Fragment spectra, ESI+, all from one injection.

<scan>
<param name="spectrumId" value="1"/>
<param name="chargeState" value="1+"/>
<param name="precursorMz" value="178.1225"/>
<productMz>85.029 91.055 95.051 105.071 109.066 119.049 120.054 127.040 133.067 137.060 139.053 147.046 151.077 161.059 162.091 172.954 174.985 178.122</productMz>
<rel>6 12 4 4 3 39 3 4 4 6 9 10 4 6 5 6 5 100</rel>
<ion>"" "C7H7+ (loss of C4H9NO)" "" "" "" "C8H7O+ (loss of C3H9N)" "" "" "" "" "" "" "" "" "C10H12NO+ (loss of CH4)" "" "" "precursor"</ion>
</scan>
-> Ion C11H16NO+, likely [M+H]+ of C11H15NO; structure open. (p = 0.84). Retention time: 0.7 min.

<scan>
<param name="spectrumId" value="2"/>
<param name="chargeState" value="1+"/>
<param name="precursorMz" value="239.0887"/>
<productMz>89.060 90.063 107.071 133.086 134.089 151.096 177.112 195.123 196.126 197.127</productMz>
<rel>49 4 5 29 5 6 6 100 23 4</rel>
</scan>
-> Composition C10H16NaO5+; not identified further. A better scan would help confirm this. Much of the strong signal is not assigned to this ion. Retention time: 0.7 min.

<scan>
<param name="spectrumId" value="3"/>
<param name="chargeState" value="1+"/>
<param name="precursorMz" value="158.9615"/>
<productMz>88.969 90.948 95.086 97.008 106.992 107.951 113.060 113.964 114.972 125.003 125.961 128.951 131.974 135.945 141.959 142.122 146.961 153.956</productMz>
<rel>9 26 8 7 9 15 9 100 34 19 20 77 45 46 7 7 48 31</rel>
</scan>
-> Reads as inorganic or metal-containing ion. (p = 0.80). Retention time: 0.7 min.

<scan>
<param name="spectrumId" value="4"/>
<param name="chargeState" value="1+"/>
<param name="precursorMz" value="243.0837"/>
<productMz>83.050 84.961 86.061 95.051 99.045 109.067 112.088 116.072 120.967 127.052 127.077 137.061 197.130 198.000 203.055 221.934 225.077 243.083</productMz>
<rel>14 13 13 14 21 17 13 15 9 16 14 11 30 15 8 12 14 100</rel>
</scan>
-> Composition C9H16NaO6+; not identified further. This ion alone may not settle the call. Retention time: 0.7 min.

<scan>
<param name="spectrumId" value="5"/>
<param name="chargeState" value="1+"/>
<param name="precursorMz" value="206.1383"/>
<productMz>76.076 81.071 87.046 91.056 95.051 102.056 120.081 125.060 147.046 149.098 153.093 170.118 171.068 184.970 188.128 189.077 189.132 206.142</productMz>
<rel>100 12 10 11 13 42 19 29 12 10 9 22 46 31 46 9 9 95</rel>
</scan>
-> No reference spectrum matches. Formula: undetermined. Precursor loses H2O to 188.128, 2 H2O to 170.118. Fragments with one fitting formula: 76.076 C3H10NO+. Retention time: 0.7 min.

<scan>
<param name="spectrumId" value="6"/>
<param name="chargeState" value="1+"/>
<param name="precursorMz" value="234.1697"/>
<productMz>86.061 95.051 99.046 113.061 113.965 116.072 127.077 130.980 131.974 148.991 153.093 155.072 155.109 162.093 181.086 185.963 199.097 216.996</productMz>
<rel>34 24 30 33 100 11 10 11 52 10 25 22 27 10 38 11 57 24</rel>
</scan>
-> Best ion formula, uncertain: C11H24NO4+. A better scan would help confirm this. Much of the strong signal is not assigned to this ion. Retention time: 0.7 min.

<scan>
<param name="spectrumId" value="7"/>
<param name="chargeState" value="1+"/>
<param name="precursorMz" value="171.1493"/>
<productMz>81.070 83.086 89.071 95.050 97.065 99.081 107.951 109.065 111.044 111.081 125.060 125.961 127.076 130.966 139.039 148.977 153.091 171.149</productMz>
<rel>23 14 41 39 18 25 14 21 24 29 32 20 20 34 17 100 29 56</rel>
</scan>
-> Composition C9H19N2O+; not identified further. A better scan would help confirm this. Much of the strong signal is not assigned to this ion. Retention time: 0.7 min.

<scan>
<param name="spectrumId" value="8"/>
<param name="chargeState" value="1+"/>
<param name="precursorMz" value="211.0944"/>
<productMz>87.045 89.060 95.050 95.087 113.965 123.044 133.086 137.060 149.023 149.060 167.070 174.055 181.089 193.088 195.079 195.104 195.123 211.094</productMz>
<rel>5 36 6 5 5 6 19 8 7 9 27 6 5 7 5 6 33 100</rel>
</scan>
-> Best ion formula, uncertain: C9H16NaO4+. This ion alone may not settle the call. Retention time: 0.7 min.

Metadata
Source given for the study: drinking fountain
Instrument: Q Exactive
Preparation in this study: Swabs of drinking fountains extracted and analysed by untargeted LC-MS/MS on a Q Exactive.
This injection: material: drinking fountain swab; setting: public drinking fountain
Project: Wide MS Course Human Habitat Group 5
MassIVE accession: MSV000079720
